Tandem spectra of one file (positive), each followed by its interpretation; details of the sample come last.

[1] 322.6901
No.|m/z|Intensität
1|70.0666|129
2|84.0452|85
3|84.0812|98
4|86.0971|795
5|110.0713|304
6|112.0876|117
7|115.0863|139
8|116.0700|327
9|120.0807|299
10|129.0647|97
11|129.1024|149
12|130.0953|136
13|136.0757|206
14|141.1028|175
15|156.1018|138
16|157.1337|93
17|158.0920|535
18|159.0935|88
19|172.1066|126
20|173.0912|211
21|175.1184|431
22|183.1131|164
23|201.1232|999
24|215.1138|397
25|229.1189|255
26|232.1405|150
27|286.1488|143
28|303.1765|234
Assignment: Fragments with one fitting formula: 116.0700 C5H10NO2+, 115.0863 C5H11N2O+, 110.0713 C5H8N3+, 86.0971 C5H12N+, 84.0812 C5H10N+. Commonly read as 110.0713 (histidine immonium), 86.0971 (leucine or isoleucine immonium), though other structures fit. Retention 2.8 min.

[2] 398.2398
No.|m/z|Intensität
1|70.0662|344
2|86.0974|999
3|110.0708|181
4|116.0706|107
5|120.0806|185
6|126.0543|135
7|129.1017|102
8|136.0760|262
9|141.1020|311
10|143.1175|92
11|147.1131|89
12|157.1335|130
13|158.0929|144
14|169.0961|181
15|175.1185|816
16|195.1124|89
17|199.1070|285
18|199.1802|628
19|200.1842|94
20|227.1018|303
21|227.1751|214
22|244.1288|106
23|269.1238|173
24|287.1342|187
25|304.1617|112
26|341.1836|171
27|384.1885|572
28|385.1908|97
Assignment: Fragments with one fitting formula: 157.1335 C8H17N2O+, 141.1020 C7H13N2O+, 116.0706 C5H10NO2+, 110.0708 C5H8N3+. Commonly read as 110.0708 (histidine immonium), though other structures fit. Retention 2.8 min.

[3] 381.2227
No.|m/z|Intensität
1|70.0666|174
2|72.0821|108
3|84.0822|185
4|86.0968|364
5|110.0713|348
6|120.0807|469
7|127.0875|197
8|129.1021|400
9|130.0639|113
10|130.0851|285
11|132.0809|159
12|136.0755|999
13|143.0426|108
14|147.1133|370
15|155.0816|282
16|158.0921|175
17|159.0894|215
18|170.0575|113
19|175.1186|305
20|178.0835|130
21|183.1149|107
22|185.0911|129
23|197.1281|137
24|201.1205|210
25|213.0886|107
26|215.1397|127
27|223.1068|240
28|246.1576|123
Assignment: Fragments with one fitting formula: 158.0921 C6H12N3O2+, 155.0816 C7H11N2O2+, 132.0809 C9H10N+, 110.0713 C5H8N3+, 86.0968 C5H12N+. Commonly read as 110.0713 (histidine immonium), 86.0968 (leucine or isoleucine immonium), though other structures fit. Retention 2.8 min.

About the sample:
Organism or sample type: Mus musculus
Instrument: impact
This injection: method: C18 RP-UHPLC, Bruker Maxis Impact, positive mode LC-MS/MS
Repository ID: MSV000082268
